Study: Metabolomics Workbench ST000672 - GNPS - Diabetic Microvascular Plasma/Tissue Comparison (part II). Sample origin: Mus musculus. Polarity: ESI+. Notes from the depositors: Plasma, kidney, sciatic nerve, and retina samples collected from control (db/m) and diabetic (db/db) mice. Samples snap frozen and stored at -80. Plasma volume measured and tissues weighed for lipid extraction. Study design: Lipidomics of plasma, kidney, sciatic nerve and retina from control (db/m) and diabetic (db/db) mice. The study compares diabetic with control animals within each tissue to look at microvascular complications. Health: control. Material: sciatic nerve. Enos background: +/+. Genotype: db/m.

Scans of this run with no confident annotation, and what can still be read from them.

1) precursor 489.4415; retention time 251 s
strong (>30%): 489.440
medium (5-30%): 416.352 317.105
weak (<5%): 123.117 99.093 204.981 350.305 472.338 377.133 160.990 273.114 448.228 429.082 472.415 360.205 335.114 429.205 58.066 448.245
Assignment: Tentative composition C31H57N2O2+. (p = 0.66).
Peaks: 489.440 = C31H57N2O2+ (precursor); 472.415 = C31H54NO2+; 416.352 = C27H46NO2+; 350.305 = C22H40NO2+; 123.117 = C9H15+; 99.093 = C5H11N2+; 58.066 = C3H8N+

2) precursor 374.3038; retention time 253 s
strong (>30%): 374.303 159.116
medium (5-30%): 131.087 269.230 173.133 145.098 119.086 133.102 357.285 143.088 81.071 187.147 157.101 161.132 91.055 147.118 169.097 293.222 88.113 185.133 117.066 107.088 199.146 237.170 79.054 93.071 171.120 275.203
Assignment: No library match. No formula scored well. By mass alone: 173.133 C13H17+, 161.132 C12H17+, 157.101 C12H13+, 147.118 C11H15+, 133.102 C10H13+, 131.087 C10H11+, 119.086 C9H11+, 91.055 C7H7+, 81.071 C6H9+, 79.054 C6H7+. Often a marker: 91.055 (benzyl or tropylium); isomers are possible.

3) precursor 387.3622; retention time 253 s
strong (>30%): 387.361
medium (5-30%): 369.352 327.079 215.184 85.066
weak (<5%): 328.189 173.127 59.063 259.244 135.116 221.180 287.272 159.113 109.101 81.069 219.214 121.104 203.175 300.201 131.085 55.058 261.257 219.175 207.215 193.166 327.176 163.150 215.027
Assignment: Tentative composition C27H47O+.

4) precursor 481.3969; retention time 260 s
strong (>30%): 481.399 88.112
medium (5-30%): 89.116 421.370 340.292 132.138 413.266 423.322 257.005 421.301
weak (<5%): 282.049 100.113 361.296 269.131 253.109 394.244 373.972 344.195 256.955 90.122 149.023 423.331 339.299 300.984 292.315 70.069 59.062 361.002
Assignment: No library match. No formula scored well. By mass alone: 132.138 C7H18NO+, 100.113 C6H14N+, 88.112 C5H14N+.

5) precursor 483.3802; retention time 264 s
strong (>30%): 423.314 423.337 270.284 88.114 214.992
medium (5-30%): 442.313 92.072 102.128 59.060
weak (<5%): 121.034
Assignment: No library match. No formula scored well. By mass alone: 102.128 C6H16N+, 59.060 C2H7N2+.

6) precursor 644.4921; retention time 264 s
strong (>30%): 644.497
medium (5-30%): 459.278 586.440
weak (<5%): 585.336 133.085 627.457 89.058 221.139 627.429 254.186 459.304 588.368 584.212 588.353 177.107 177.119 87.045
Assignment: Ion C32H70NO11+, likely [M+NH4]+ of C32H66O11; structure open. (p = 0.74).
Peaks: 644.497 = C32H70NO11+ (precursor); 459.278 = C20H43O11+; 221.139 = C10H21O5+; 133.085 = C6H13O3+
Possible structures for C32H66O11 [M+NH4]+ (probability): 39% CCCCCCCCCCCCOCCOCCOCCOCCOCCOCCOCCOCCOCCOCCO; 4% CC(C)CC(C)CC(CC(C)C)OCCOCCOCCOCCOCCOCCOCCOCCOCCOCCO; 57% not listed

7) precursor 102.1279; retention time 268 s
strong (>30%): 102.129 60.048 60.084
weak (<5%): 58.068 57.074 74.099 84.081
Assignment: Tentative composition C6H16N+.

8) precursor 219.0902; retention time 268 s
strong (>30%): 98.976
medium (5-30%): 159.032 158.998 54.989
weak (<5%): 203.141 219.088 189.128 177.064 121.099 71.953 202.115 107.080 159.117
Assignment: Likely metal adduct ion. (p = 0.71)

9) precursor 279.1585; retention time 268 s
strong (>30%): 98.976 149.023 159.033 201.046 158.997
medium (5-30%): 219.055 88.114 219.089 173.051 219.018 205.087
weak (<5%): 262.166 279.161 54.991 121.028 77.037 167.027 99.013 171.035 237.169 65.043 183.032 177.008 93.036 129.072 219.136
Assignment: Reads as calcium adduct ion (CaC10H27N2O4+). (p = 0.73)

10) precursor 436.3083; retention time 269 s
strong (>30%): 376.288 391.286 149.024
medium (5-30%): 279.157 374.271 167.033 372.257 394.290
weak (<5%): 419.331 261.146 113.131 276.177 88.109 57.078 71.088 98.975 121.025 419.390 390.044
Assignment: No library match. Candidate ion formulas, none certain: C22H46NO5S+ (66% of fragment height). Under C22H46NO5S+: fragments: 391.286 C21H43O4S+, 376.288 C20H42NO3S+, 374.271 C20H40NO3S+, 372.257 C20H38NO3S+. Neutral losses: C2H4O2 to 376.288.

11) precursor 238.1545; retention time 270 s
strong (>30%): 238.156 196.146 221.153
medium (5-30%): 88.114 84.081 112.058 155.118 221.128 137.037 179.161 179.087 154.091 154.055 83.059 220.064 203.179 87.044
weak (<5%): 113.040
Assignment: Tentative composition C12H20N3O2+.

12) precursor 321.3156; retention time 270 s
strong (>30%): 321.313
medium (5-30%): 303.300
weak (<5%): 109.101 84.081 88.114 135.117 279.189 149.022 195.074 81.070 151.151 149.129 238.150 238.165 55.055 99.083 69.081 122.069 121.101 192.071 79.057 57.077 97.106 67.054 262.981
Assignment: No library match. No formula scored well. By mass alone: 135.117 C10H15+, 109.101 C8H13+, 84.081 C5H10N+, 81.070 C6H9+, 55.055 C4H7+. Often a marker: 84.081 (lysine or pipecolate immonium); isomers are possible.

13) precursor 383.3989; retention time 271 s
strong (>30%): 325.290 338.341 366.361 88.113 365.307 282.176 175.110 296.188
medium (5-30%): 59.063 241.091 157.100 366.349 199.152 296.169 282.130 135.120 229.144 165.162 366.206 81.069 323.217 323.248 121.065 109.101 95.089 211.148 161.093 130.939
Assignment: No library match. No formula scored well. Neutral losses: C2H7N to 338.341. By mass alone: 109.101 C8H13+, 88.113 C5H14N+.

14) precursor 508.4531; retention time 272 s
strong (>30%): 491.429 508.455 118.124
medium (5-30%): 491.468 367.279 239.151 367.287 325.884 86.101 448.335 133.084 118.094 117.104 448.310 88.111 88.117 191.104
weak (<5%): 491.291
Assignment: Tentative composition C28H62NO6+. This scan alone may not settle the call. (p = 0.87).
Peaks: 508.455 = C28H62NO6+ (precursor); 491.429 = C28H59O6+

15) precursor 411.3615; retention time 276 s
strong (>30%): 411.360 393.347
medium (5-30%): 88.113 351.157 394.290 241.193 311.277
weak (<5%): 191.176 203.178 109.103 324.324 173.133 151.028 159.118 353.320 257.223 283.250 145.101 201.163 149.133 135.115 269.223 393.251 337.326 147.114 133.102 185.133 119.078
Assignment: Tentative composition C29H47O+.

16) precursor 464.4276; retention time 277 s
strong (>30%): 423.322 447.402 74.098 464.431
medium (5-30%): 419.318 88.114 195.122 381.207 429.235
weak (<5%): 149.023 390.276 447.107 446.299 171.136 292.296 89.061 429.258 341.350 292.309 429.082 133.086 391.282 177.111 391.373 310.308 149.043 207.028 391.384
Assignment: Tentative composition C26H58NO5+. This scan alone may not settle the call.

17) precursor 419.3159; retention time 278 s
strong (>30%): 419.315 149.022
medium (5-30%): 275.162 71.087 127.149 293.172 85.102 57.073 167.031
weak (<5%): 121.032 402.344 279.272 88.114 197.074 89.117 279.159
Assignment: Tentative composition C26H43O4+. This ion alone may not settle the call.

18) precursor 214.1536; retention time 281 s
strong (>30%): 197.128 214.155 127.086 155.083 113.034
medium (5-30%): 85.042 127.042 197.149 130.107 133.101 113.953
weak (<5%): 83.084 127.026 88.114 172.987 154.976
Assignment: Tentative composition C10H20N3O2+. (p = 0.74).
Peaks: 214.155 = C10H20N3O2+ (precursor); 197.128 = C10H17N2O2+; 155.083 = C7H11N2O2+; 127.086 = C6H11N2O+; 113.034 = C4H5N2O2+

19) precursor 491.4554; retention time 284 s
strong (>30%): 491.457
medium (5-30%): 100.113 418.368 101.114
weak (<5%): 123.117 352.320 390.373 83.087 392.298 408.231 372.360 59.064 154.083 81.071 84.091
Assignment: Tentatively CCCCCCCCCCCCCCCCCCC1CC(=O)N(C2CC(C)(C)NC(C)(C)C2)C1=O or a related isomer (C31H58N2O2, [M+H]+). (p = 0.70).
Peaks: 491.457 = C31H59N2O2+ (precursor); 418.368 = C27H48NO2+; 390.373 = C26H48NO+; 352.320 = C22H42NO2+; 123.117 = C9H15+; 100.113 = C6H14N+
Possible structures for C31H58N2O2 [M+H]+ (probability): 70% CCCCCCCCCCCCCCCCCCC1CC(=O)N(C2CC(C)(C)NC(C)(C)C2)C1=O; 30% not listed
